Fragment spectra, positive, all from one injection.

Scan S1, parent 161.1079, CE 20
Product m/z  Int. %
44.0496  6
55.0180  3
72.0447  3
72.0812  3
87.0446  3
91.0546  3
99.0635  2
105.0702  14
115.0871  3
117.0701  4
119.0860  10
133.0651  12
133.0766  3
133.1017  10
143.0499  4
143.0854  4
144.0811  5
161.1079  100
C10H13N2+; most likely C10H12N2 as [M+H]+. No structure assigned.

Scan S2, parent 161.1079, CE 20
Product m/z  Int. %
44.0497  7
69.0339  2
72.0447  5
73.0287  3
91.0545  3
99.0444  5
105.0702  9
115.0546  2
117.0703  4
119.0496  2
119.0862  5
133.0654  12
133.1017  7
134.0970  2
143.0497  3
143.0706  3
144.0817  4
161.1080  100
C10H13N2+; most likely C10H12N2 as [M+H]+. No structure assigned.

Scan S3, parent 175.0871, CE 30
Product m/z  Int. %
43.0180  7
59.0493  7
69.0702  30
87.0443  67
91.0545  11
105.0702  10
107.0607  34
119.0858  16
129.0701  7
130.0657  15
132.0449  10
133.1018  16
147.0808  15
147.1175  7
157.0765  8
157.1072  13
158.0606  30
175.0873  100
C10H11N2O+; most likely C10H10N2O as [M+H]+. No structure assigned.

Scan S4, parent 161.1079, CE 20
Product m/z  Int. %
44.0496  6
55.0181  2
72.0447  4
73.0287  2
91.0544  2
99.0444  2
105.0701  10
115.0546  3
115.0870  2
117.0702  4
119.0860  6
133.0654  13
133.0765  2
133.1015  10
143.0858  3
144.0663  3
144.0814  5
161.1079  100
C10H13N2+; most likely C10H12N2 as [M+H]+. No structure assigned.

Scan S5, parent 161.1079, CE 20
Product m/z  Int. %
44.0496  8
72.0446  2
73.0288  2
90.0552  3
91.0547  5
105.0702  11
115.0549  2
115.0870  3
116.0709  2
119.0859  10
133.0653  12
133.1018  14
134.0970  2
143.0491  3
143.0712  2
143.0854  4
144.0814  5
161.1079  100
C10H13N2+; most likely C10H12N2 as [M+H]+. No structure assigned.

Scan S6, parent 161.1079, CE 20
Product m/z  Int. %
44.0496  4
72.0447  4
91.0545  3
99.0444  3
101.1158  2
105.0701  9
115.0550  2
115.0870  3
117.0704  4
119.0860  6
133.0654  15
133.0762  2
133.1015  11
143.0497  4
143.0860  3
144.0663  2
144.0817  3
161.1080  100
C10H13N2+; most likely C10H12N2 as [M+H]+. No structure assigned.

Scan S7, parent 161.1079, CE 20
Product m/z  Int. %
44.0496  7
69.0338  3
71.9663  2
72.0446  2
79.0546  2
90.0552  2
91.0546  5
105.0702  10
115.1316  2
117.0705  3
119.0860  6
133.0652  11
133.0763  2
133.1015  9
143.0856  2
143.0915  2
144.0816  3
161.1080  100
C10H13N2+; most likely C10H12N2 as [M+H]+. No structure assigned.

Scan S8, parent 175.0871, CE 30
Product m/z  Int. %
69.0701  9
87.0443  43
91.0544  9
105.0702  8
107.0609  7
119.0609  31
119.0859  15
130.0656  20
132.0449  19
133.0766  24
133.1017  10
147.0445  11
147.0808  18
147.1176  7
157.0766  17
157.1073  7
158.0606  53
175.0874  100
C10H11N2O+; most likely C10H10N2O as [M+H]+. No structure assigned. (p = 0.77).
Peaks: m/z 175.0874 C10H11N2O+ (precursor); m/z 158.0606 C10H8NO+ (loss of NH3); m/z 157.0766 C10H9N2+ (loss of H2O); m/z 133.0766 C8H9N2+ (loss of C2H2O); m/z 132.0449 C8H6NO+ (loss of C2H5N); m/z 130.0656 C9H8N+ (loss of CH3NO); m/z 119.0859 C9H11+ (loss of CN2O); m/z 119.0609 C7H7N2+ (loss of C3H4O); m/z 107.0609 C6H7N2+ (loss of C4H4O); m/z 105.0702 C8H9+ (loss of C2H2N2O); m/z 91.0544 C7H7+ (loss of C3H4N2O)

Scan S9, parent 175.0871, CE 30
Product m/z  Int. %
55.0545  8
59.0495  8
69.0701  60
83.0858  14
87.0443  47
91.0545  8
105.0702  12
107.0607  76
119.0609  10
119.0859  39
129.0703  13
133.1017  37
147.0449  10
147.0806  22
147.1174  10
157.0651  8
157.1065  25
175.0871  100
C10H11N2O+; most likely C10H10N2O as [M+H]+. No structure assigned.

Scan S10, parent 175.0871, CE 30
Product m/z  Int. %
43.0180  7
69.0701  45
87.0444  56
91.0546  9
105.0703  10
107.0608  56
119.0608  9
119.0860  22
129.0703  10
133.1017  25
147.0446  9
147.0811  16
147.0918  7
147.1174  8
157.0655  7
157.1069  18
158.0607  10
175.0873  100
Ion formula probably C10H11N2O+.

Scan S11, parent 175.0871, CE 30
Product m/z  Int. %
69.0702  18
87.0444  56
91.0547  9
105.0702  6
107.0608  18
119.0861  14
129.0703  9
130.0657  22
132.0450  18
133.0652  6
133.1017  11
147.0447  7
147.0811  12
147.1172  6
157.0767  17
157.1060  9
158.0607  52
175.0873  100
Composition C10H11N2O+; not identified further. (p = 1.00).
Peaks: m/z 175.0873 C10H11N2O+ (precursor); m/z 158.0607 C10H8NO+ (loss of NH3); m/z 157.0767 C10H9N2+ (loss of H2O); m/z 133.0652 C9H9O+ (loss of CH2N2); m/z 132.0450 C8H6NO+ (loss of C2H5N); m/z 130.0657 C9H8N+ (loss of CH3NO); m/z 119.0861 C9H11+ (loss of CN2O); m/z 107.0608 C6H7N2+ (loss of C4H4O); m/z 105.0702 C8H9+ (loss of C2H2N2O); m/z 91.0547 C7H7+ (loss of C3H4N2O)

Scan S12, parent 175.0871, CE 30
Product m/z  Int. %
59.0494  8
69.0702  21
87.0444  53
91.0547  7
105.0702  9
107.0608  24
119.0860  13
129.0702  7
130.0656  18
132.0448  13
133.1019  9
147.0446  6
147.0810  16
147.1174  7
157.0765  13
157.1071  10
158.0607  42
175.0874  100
C10H11N2O+; most likely C10H10N2O as [M+H]+. No structure assigned. (p = 0.77).
Peaks: m/z 175.0874 C10H11N2O+ (precursor); m/z 158.0607 C10H8NO+ (loss of NH3); m/z 157.0765 C10H9N2+ (loss of H2O); m/z 132.0448 C8H6NO+ (loss of C2H5N); m/z 130.0656 C9H8N+ (loss of CH3NO); m/z 119.0860 C9H11+ (loss of CN2O); m/z 107.0608 C6H7N2+ (loss of C4H4O); m/z 105.0702 C8H9+ (loss of C2H2N2O); m/z 91.0547 C7H7+ (loss of C3H4N2O); m/z 59.0494 C3H7O+ (loss of C7H4N2)

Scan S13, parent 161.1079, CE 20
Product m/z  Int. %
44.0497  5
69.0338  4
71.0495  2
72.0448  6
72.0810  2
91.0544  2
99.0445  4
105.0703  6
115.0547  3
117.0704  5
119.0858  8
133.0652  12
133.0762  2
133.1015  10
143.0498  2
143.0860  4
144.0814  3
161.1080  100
C10H13N2+; most likely C10H12N2 as [M+H]+. No structure assigned.

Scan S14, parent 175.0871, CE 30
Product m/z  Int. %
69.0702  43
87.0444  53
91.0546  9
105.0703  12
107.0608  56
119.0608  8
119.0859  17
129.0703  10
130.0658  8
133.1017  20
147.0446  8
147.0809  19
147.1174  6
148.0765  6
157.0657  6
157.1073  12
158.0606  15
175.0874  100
Ion formula probably C10H11N2O+.

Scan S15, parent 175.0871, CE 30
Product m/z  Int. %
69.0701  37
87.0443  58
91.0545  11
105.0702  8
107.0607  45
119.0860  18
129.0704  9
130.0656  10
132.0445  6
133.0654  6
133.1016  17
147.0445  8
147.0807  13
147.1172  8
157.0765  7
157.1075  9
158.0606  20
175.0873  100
Ion formula probably C10H11N2O+.

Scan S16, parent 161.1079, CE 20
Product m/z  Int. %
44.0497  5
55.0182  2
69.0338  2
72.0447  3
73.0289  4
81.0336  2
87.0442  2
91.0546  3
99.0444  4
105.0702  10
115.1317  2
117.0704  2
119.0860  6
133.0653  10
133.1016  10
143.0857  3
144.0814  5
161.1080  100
C10H13N2+; most likely C10H12N2 as [M+H]+. No structure assigned.

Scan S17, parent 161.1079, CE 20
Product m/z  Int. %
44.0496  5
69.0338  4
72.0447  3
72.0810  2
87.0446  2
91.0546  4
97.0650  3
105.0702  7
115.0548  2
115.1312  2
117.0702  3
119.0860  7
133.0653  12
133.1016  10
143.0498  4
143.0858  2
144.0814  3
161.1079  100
C10H13N2+; most likely C10H12N2 as [M+H]+. No structure assigned.

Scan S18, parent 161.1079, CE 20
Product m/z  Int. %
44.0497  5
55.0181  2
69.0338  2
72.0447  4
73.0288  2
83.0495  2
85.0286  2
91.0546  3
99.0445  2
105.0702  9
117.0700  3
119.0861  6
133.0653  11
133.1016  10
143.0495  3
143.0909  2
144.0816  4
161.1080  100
C10H13N2+; most likely C10H12N2 as [M+H]+. No structure assigned.

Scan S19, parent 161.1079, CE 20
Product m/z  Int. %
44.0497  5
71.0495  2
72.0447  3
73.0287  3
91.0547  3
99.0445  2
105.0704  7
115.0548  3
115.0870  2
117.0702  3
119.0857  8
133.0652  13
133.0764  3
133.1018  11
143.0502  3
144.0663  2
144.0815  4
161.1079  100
C10H13N2+; most likely C10H12N2 as [M+H]+. No structure assigned.

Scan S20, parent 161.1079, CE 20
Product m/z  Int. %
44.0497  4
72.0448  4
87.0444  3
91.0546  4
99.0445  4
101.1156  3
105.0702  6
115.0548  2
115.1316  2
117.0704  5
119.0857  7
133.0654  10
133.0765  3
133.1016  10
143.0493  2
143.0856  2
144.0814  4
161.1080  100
C10H13N2+; most likely C10H12N2 as [M+H]+. No structure assigned.

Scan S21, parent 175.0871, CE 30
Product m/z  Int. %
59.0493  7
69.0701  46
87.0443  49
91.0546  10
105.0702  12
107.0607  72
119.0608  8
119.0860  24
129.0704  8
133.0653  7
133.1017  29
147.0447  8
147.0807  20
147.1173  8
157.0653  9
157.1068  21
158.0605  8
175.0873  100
Ion formula probably C10H11N2O+.

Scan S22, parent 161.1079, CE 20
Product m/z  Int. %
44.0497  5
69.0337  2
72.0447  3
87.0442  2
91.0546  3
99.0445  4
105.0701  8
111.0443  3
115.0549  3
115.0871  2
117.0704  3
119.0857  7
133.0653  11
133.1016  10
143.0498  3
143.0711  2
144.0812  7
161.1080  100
C10H13N2+; most likely C10H12N2 as [M+H]+. No structure assigned.

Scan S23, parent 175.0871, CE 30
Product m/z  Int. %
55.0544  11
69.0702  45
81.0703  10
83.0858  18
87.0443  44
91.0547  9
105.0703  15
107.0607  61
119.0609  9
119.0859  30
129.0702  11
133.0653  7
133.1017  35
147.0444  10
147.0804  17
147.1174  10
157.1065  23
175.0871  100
Ion formula probably C10H11N2O+.

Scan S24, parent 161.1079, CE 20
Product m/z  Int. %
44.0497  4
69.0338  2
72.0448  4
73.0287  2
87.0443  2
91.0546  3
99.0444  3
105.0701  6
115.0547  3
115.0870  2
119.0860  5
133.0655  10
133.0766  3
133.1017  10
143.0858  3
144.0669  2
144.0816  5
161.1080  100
C10H13N2+; most likely C10H12N2 as [M+H]+. No structure assigned.

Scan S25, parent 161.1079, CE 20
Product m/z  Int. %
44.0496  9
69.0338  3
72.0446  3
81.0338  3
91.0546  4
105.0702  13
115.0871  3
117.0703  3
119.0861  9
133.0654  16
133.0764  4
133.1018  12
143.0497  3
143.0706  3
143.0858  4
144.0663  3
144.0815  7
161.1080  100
C10H13N2+; most likely C10H12N2 as [M+H]+. No structure assigned.

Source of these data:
Instrument: Thermo Orbitrap Exploris 480
Study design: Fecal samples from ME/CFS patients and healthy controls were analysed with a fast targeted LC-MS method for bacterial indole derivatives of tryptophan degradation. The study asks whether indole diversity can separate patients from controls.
Sample: material: feces; extract: 50% methanol, C18 solid phase extraction; clinical group: ME/CFS patient; sample source: Fecal sample; condition: MECFS
Project: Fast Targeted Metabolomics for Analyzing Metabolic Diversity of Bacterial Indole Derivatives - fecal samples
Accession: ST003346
